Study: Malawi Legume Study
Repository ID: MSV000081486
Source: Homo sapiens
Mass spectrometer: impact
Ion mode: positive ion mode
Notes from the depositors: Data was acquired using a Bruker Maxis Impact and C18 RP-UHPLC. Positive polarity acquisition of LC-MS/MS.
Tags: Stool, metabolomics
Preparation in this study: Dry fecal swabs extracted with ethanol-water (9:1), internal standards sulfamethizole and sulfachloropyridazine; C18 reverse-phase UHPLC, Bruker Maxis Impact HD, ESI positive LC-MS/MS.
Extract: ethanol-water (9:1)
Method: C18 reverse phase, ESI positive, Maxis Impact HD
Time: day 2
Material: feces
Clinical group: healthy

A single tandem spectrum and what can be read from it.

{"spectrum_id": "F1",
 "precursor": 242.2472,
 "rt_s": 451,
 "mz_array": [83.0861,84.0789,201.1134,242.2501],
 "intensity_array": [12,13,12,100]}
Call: Tentative composition C15H32NO+. A better scan would help confirm this.
